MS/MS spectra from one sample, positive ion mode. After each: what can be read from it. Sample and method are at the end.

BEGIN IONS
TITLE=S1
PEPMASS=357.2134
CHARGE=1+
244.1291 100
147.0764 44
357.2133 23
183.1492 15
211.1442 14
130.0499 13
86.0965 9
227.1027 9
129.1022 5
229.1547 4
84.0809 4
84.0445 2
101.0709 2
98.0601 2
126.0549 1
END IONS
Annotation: Tentatively Ile-Pro-Gln, CCC(C)C(N)C(=O)N1CCCC1C(=O)NC(CCC(N)=O)C(=O)O or a related isomer (C16H28N4O5, [M+H]+). Observed at 0.5 min.
Peaks:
- m/z 86.0965 C5H12N+
- m/z 129.1022 C6H13N2O+
- m/z 130.0499 C5H8NO3+
- m/z 147.0764 C5H11N2O3+
- m/z 183.1492 C10H19N2O+
- m/z 211.1442 C11H19N2O2+
- m/z 227.1027 C10H15N2O4+
- m/z 244.1291 C10H18N3O4+
- m/z 357.2133 C16H29N4O5+ (precursor)
Candidates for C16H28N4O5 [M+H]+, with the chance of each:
- Ile-Pro-Gln, CCC(C)C(N)C(=O)N1CCCC1C(=O)NC(CCC(N)=O)C(=O)O (0.38)
- Leu-Pro-Gln, CC(C)CC(N)C(=O)N1CCCC1C(=O)NC(CCC(N)=O)C(=O)O (0.20)
- something else (0.42)

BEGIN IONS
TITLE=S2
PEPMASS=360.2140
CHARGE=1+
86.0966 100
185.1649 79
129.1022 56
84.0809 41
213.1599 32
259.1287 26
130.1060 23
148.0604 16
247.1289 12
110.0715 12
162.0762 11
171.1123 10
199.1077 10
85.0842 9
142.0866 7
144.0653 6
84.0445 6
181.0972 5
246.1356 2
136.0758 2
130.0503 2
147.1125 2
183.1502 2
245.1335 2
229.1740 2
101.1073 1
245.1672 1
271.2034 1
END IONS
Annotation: Tentatively Ile-Val-Glu, CCC(C)C(N)C(=O)NC(C(=O)NC(CCC(=O)O)C(=O)O)C(C)C or a related isomer (C16H29N3O6, [M+H]+). Class: Polypeptides. Observed at 0.6 min.
Peaks:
- m/z 84.0445 C4H6NO+
- m/z 84.0809 C5H10N+
- m/z 86.0966 C5H12N+
- m/z 110.0715 C5H8N3+
- m/z 129.1022 C6H13N2O+
- m/z 142.0866 C7H12NO2+
- m/z 144.0653 C6H10NO3+
- m/z 148.0604 C5H10NO4+
- m/z 162.0762 C6H12NO4+
- m/z 171.1123 C8H15N2O2+
- m/z 181.0972 C9H13N2O2+
- m/z 185.1649 C10H21N2O+
- m/z 199.1077 C9H15N2O3+
- m/z 213.1599 C11H21N2O2+
- m/z 247.1289 C10H19N2O5+
- m/z 259.1287 C11H19N2O5+
Candidates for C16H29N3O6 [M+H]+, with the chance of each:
- Leu-Val-Glu, CC(C)CC(N)C(=O)NC(C(=O)NC(CCC(=O)O)C(=O)O)C(C)C (0.18)
- Ile-Val-Glu, CCC(C)C(N)C(=O)NC(C(=O)NC(CCC(=O)O)C(=O)O)C(C)C (0.09)
- Val-Leu-Glu, CC(C)CC(NC(=O)C(N)C(C)C)C(=O)NC(CCC(=O)O)C(=O)O (0.04)
- something else (0.69)

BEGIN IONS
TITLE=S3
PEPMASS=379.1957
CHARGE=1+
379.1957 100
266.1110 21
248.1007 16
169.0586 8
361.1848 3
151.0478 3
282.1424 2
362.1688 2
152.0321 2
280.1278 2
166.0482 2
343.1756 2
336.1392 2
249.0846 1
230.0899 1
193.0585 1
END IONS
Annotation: C16H28N4NaO5+; most likely C16H28N4O5 as [M+Na]+. No structure assigned. Observed at 0.8 min.
Peaks:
- m/z 151.0478 C5H8N2NaO2+
- m/z 152.0321 C5H7NNaO3+
- m/z 166.0482 C6H9NNaO3+
- m/z 169.0586 C5H10N2NaO3+
- m/z 193.0585 C7H10N2NaO3+
- m/z 230.0899 C10H13N3NaO2+
- m/z 248.1007 C10H15N3NaO3+
- m/z 249.0846 C10H14N2NaO4+
- m/z 266.1110 C10H17N3NaO4+
- m/z 280.1278 C11H19N3NaO4+
- m/z 282.1424 C11H21N3NaO4+
- m/z 361.1848 C16H26N4NaO4+
- m/z 362.1688 C16H25N3NaO5+
- m/z 379.1957 C16H28N4NaO5+ (precursor)

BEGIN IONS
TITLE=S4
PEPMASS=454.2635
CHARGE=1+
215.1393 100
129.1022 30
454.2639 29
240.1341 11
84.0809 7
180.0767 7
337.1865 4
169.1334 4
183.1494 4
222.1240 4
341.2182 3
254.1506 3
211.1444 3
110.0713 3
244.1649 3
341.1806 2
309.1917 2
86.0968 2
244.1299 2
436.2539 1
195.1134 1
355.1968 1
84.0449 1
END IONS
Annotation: By mass alone: 129.1022 C6H13N2O+, 84.0809 C5H10N+. Tentative formulas, best first: C19H37N5NaO6+, score 0.12. Observed at 0.6 min.

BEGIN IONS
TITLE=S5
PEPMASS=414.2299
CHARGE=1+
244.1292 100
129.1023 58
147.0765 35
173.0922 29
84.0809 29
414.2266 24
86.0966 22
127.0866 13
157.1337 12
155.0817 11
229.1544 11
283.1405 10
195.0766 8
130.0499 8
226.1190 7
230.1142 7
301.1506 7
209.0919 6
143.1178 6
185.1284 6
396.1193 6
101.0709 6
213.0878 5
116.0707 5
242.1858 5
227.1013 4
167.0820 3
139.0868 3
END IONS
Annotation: By mass alone: 173.0922 C7H13N2O3+, 157.1337 C8H17N2O+, 155.0817 C7H11N2O2+, 147.0765 C5H11N2O3+, 143.1178 C7H15N2O+, 130.0499 C5H8NO3+, 129.1023 C6H13N2O+, 127.0866 C6H11N2O+, 101.0709 C4H9N2O+, 86.0966 C5H12N+, 84.0809 C5H10N+. Possible markers: 86.0966 (leucine or isoleucine immonium), 84.0809 (lysine or pipecolate immonium). Observed at 0.9 min.

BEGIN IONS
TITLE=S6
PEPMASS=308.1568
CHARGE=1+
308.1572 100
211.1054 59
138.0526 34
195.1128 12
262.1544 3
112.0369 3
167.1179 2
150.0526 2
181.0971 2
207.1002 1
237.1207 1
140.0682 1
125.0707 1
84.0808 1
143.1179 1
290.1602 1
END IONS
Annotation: C13H23N3NaO4+; most likely C13H23N3O4 as [M+Na]+. No structure assigned. Observed at 0.6 min.
Peaks:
- m/z 112.0369 C3H7NNaO2+
- m/z 138.0526 C5H9NNaO2+
- m/z 195.1128 C10H15N2O2+
- m/z 211.1054 C8H16N2NaO3+
- m/z 308.1572 C13H23N3NaO4+ (precursor)
Candidates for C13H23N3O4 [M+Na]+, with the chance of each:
- Ala-Val-Pro, CC(N)C(=O)NC(C(=O)N1CCCC1C(=O)O)C(C)C (0.49)
- something else (0.51)

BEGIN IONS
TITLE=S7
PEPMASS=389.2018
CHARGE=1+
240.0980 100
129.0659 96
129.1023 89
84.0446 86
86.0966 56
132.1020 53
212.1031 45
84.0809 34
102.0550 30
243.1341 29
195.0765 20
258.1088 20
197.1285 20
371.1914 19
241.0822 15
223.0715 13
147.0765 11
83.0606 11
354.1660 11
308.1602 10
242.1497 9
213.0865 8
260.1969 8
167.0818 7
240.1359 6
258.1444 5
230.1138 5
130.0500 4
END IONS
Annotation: Mass differences fit H2O to 371.1914, H2O + NH3 to 354.1660. By mass alone: 167.0818 C8H11N2O2+, 147.0765 C5H11N2O3+, 132.1020 C6H14NO2+, 129.1023 C6H13N2O+, 129.0659 C5H9N2O2+, 102.0550 C4H8NO2+, 86.0966 C5H12N+, 84.0809 C5H10N+, 84.0446 C4H6NO+, 83.0606 C4H7N2+. Possible markers: 86.0966 (leucine or isoleucine immonium), 84.0809 (lysine or pipecolate immonium), 84.0446 (glutamate or glutamine fragment). Tentative formulas, best first: C16H29N4O7+, score 0.24. Observed at 1.0 min.

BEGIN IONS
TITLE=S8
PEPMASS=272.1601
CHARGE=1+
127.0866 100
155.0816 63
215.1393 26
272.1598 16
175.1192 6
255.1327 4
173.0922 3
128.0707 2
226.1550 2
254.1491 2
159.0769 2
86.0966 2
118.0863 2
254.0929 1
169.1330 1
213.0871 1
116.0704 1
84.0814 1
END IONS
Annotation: [M+H]+ of C12H21N3O4; probably Gly-Pro-Val, CC(C)C(NC(=O)C1CCCN1C(=O)CN)C(=O)O or a near isomer. Class: Polypeptides. Observed at 0.5 min.
Peaks:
- m/z 127.0866 C6H11N2O+
- m/z 155.0816 C7H11N2O2+
- m/z 215.1393 C10H19N2O3+
- m/z 272.1598 C12H22N3O4+ (precursor)
Candidates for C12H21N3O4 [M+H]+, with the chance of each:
- Gly-Pro-Val, CC(C)C(NC(=O)C1CCCN1C(=O)CN)C(=O)O (0.74)
- something else (0.26)

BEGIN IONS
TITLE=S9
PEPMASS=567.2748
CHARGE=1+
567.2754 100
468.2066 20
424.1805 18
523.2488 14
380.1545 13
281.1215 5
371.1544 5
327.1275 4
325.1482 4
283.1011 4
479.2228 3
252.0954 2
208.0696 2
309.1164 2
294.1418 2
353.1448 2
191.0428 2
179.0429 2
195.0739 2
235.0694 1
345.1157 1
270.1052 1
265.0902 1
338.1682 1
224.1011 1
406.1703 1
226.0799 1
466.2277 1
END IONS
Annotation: C23H40N6NaO9+; most likely C23H40N6O9 as [M+Na]+. No structure assigned. Observed at 1.0 min.
Peaks:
- m/z 179.0429 C6H8N2NaO3+
- m/z 191.0428 C7H8N2NaO3+
- m/z 195.0739 C7H12N2NaO3+
- m/z 208.0696 C7H11N3NaO3+
- m/z 224.1011 C8H15N3NaO3+
- m/z 226.0799 C7H13N3NaO4+
- m/z 252.0954 C9H15N3NaO4+
- m/z 283.1011 C9H16N4NaO5+
- m/z 327.1275 C11H20N4NaO6+
- m/z 371.1544 C13H24N4NaO7+
- m/z 380.1545 C14H23N5NaO6+
- m/z 406.1703 C16H25N5NaO6+
- m/z 424.1805 C16H27N5NaO7+
- m/z 466.2277 C19H33N5NaO7+
- m/z 468.2066 C18H31N5NaO8+
- m/z 479.2228 C19H32N6NaO7+
- m/z 523.2488 C21H36N6NaO8+
- m/z 567.2754 C23H40N6NaO9+ (precursor)
Candidates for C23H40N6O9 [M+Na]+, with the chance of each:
- CC(C)C(NC(=O)C1CCCN1C(=O)C(NC(=O)C(CCC(N)=O)NC(=O)C(N)C(C)O)C(C)O)C(=O)O (in silico) (0.18)
- something else (0.82)

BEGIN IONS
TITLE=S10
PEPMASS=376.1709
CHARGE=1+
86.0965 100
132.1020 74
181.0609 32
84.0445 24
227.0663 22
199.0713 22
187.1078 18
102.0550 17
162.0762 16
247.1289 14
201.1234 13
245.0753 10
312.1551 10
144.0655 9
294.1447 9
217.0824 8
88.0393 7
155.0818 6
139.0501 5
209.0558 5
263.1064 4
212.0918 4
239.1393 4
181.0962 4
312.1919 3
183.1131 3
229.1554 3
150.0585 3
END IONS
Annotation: Tentatively Glu-Asp-Ile, CCC(C)C(NC(=O)C(CC(=O)O)NC(=O)C(N)CCC(=O)O)C(=O)O or a related isomer (C15H25N3O8, [M+H]+). Observed at 0.9 min.
Peaks:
- m/z 84.0445 C4H6NO+
- m/z 86.0965 C5H12N+
- m/z 88.0393 C3H6NO2+
- m/z 102.0550 C4H8NO2+
- m/z 132.1020 C6H14NO2+
- m/z 139.0501 C6H7N2O2+
- m/z 144.0655 C6H10NO3+
- m/z 155.0818 C7H11N2O2+
- m/z 162.0762 C6H12NO4+
- m/z 181.0609 C8H9N2O3+
- m/z 187.1078 C8H15N2O3+
- m/z 199.0713 C8H11N2O4+
- m/z 201.1234 C9H17N2O3+
- m/z 217.0824 C8H13N2O5+
- m/z 227.0663 C9H11N2O5+
- m/z 247.1289 C10H19N2O5+
- m/z 294.1447 C14H20N3O4+
- m/z 312.1551 C14H22N3O5+
Candidates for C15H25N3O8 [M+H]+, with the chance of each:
- Glu-Asp-Ile, CCC(C)C(NC(=O)C(CC(=O)O)NC(=O)C(N)CCC(=O)O)C(=O)O (0.28)
- Glu-Asp-Leu, CC(C)CC(NC(=O)C(CC(=O)O)NC(=O)C(N)CCC(=O)O)C(=O)O (0.05)
- something else (0.67)

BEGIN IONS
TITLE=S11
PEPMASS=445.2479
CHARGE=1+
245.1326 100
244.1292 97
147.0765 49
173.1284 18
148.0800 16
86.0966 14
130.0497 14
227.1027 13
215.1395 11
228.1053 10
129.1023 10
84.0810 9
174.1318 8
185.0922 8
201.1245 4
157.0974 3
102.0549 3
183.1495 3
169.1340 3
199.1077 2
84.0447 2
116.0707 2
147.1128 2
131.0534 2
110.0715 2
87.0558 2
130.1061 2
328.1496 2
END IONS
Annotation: By mass alone: 173.1284 C8H17N2O2+, 147.0765 C5H11N2O3+, 130.0497 C5H8NO3+, 129.1023 C6H13N2O+, 86.0966 C5H12N+, 84.0810 C5H10N+. Tentative formulas, best first: C20H37N4O5S+, score 0.30. Observed at 0.8 min.

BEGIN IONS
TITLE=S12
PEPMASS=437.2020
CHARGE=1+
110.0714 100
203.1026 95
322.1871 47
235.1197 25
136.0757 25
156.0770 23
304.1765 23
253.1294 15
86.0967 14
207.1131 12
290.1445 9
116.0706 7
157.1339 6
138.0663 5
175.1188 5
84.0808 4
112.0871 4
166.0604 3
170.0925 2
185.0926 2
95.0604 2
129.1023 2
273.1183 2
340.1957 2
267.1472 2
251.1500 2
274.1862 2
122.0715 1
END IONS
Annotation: C20H29N4O7+; most likely C20H28N4O7 as [M+H]+. No structure assigned. Class: Polypeptides. This scan alone may not settle the call. Observed at 0.7 min.
Peaks:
- m/z 84.0808 C5H10N+
- m/z 86.0967 C5H12N+
- m/z 110.0714 C5H8N3+
- m/z 116.0706 C5H10NO2+
- m/z 136.0757 C8H10NO+
- m/z 138.0663 C6H8N3O+
- m/z 156.0770 C6H10N3O2+
- m/z 157.1339 C8H17N2O+
- m/z 175.1188 C6H15N4O2+
- m/z 203.1026 C8H15N2O4+
- m/z 207.1131 C11H15N2O2+
- m/z 235.1197 C11H15N4O2+
- m/z 253.1294 C11H17N4O3+
- m/z 304.1765 C14H26NO6+
Candidates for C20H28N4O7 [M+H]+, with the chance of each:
- CC(NC(=O)C(N)Cc1ccc(O)cc1)C(=O)N1CCCC1C(=O)NC(CO)C(=O)O (in silico) (0.12)
- CC(N)C(=O)NC(Cc1ccc(O)cc1)C(=O)N1CCCC1C(=O)NC(CO)C(=O)O (in silico) (0.03)
- something else (0.85)

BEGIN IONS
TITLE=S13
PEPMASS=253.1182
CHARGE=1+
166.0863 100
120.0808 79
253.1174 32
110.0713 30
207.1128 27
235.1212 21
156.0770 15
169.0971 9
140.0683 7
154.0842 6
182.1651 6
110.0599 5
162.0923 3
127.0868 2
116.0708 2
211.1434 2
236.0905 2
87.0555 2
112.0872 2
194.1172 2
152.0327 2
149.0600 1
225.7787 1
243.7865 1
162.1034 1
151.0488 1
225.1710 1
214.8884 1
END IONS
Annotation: Ion formula probably C12H17N2O4+. This spectrum alone may not be enough to confirm it. Observed at 0.8 min.
Peaks:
- m/z 110.0599 C6H8NO+
- m/z 120.0808 C8H10N+
- m/z 166.0863 C9H12NO2+
- m/z 169.0971 C8H13N2O2+
- m/z 207.1128 C11H15N2O2+
- m/z 253.1174 C12H17N2O4+ (precursor)
Candidates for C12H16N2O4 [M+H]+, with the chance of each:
- H-Phe-Ser-OH, NC(Cc1ccccc1)C(=O)NC(CO)C(=O)O (0.32)
- something else (0.68)

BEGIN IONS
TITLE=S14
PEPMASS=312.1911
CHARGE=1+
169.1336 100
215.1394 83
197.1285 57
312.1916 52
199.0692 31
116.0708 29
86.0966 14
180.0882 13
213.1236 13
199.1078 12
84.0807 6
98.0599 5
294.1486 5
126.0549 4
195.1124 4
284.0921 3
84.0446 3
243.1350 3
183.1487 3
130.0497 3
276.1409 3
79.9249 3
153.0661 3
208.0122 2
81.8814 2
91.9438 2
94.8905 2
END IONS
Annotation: Tentatively Val-pro-pro, CC(C)C(N)C(=O)N1CCCC1C(=O)N1CCCC1C(=O)O or a related isomer (C15H25N3O4, [M+H]+). Observed at 0.7 min.
Peaks:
- m/z 84.0807 C5H10N+
- m/z 86.0966 C5H12N+
- m/z 98.0599 C5H8NO+
- m/z 116.0708 C5H10NO2+
- m/z 126.0549 C6H8NO2+
- m/z 169.1336 C9H17N2O+
- m/z 197.1285 C10H17N2O2+
- m/z 199.1078 C9H15N2O3+
- m/z 213.1236 C10H17N2O3+
- m/z 215.1394 C10H19N2O3+
- m/z 312.1916 C15H26N3O4+ (precursor)
Candidates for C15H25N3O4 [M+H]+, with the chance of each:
- Val-pro-pro, CC(C)C(N)C(=O)N1CCCC1C(=O)N1CCCC1C(=O)O (0.35)
- something else (0.65)

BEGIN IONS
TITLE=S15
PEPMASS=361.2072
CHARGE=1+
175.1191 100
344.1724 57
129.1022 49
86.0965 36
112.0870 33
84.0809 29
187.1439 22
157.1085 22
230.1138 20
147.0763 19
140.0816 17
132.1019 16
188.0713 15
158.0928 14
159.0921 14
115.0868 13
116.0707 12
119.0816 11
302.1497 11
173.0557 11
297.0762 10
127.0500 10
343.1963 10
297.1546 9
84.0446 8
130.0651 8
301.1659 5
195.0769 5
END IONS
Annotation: By mass alone: 173.0557 C6H9N2O4+, 159.0921 C10H11N2+, 158.0928 C6H12N3O2+, 157.1085 C6H13N4O+, 147.0763 C5H11N2O3+, 140.0816 C6H10N3O+, 132.1019 C6H14NO2+, 130.0651 C9H8N+, 129.1022 C6H13N2O+, 127.0500 C5H7N2O2+, 119.0816 C4H11N2O2+, 116.0707 C5H10NO2+, 115.0868 C5H11N2O+, 112.0870 C5H10N3+, 86.0965 C5H12N+, 84.0809 C5H10N+, 84.0446 C4H6NO+. Possible markers: 86.0965 (leucine or isoleucine immonium), 84.0809 (lysine or pipecolate immonium). Observed at 0.8 min.

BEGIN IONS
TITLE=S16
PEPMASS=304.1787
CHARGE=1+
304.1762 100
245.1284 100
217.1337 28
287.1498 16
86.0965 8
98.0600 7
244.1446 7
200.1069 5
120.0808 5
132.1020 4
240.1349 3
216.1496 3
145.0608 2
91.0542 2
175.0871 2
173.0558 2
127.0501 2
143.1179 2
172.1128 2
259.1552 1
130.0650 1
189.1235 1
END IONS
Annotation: By mass alone: 98.0600 C5H8NO+, 86.0965 C5H12N+. Observed at 0.9 min.

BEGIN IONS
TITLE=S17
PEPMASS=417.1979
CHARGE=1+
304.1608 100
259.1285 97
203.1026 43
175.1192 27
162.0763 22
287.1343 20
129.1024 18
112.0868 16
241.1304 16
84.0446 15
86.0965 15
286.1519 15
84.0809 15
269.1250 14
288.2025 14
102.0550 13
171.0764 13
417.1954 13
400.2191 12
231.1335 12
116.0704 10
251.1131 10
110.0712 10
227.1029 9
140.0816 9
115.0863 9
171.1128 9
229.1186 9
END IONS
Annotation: Composition C17H29N4O8+; not identified further. This ion alone may not settle the call. Observed at 0.5 min.
Peaks:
- m/z 84.0446 C4H6NO+
- m/z 84.0809 C5H10N+
- m/z 86.0965 C5H12N+
- m/z 102.0550 C4H8NO2+
- m/z 110.0712 C5H8N3+
- m/z 112.0868 C5H10N3+
- m/z 115.0863 C5H11N2O+
- m/z 116.0704 C5H10NO2+
- m/z 129.1024 C6H13N2O+
- m/z 140.0816 C6H10N3O+
- m/z 162.0763 C6H12NO4+
- m/z 171.0764 C7H11N2O3+
- m/z 171.1128 C8H15N2O2+
- m/z 175.1192 C6H15N4O2+
- m/z 203.1026 C8H15N2O4+
- m/z 227.1029 C10H15N2O4+
- m/z 229.1186 C10H17N2O4+
- m/z 231.1335 C10H19N2O4+
- m/z 241.1304 C10H17N4O3+
- m/z 259.1285 C11H19N2O5+
- m/z 269.1250 C11H17N4O4+
- m/z 286.1519 C13H22N2O5+•
- m/z 287.1343 C11H19N4O5+
- m/z 417.1954 C17H29N4O8+ (precursor)

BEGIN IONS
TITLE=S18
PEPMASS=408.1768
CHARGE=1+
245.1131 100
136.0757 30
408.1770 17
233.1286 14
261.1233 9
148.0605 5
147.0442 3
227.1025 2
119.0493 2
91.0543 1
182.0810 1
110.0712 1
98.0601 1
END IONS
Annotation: [M+H]+ of C19H25N3O7; probably Tyr-Pro-Glu, NC(Cc1ccc(O)cc1)C(=O)N1CCCC1C(=O)NC(CCC(=O)O)C(=O)O or a near isomer. Class: Polypeptides. Observed at 0.8 min.
Peaks:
- m/z 136.0757 C8H10NO+
- m/z 148.0605 C5H10NO4+
- m/z 233.1286 C13H17N2O2+
- m/z 245.1131 C10H17N2O5+
- m/z 261.1233 C14H17N2O3+
- m/z 408.1770 C19H26N3O7+ (precursor)
Candidates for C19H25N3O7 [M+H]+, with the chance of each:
- Tyr-Pro-Glu, NC(Cc1ccc(O)cc1)C(=O)N1CCCC1C(=O)NC(CCC(=O)O)C(=O)O (0.77)
- something else (0.23)

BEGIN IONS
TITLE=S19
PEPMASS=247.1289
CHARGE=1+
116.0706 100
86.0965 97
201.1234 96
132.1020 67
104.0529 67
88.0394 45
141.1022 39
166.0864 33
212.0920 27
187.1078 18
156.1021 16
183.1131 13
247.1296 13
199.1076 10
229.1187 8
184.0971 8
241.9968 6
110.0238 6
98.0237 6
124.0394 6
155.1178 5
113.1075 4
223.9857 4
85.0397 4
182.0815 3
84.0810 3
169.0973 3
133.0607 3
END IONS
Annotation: Tentatively Asp-Ile, CCC(C)C(NC(=O)C(N)CC(=O)O)C(=O)O or a related isomer (C10H18N2O5, [M+H]+). Class: Carboxylic acids and derivatives. Observed at 0.6 min.
Peaks:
- m/z 86.0965 C5H12N+
- m/z 88.0394 C3H6NO2+
- m/z 98.0237 C4H4NO2+
- m/z 110.0238 C5H4NO2+
- m/z 116.0706 C5H10NO2+
- m/z 124.0394 C6H6NO2+
- m/z 132.1020 C6H14NO2+
- m/z 141.1022 C7H13N2O+
- m/z 155.1178 C8H15N2O+
- m/z 156.1021 C8H14NO2+
- m/z 166.0864 C9H12NO2+
- m/z 183.1131 C9H15N2O2+
- m/z 184.0971 C9H14NO3+
- m/z 187.1078 C8H15N2O3+
- m/z 199.1076 C9H15N2O3+
- m/z 201.1234 C9H17N2O3+
- m/z 212.0920 C10H14NO4+
- m/z 229.1187 C10H17N2O4+
- m/z 247.1296 C10H19N2O5+ (precursor)
Candidates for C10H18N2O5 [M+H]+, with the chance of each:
- Asp-Ile, CCC(C)C(NC(=O)C(N)CC(=O)O)C(=O)O (0.62)
- aspartylleucine, CC(C)CC(NC(=O)C(N)CC(=O)O)C(=O)O (0.11)
- something else (0.27)

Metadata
Organism or sample type: Bacillus subtilis
Instrument: Q-Exactive
Study design: LC-MS/MS data from Bacillus subtilis cultures used as test data for an MZmine and GNPS tutorial. The design compares a wild type with a surfactin (srf) knockout and a post-interaction sample.
Project: SystemWide MS course MZmine-GNPS tutorial Test Data
Tags: Metabolomics, MZmine, GNPS, test data
Accession: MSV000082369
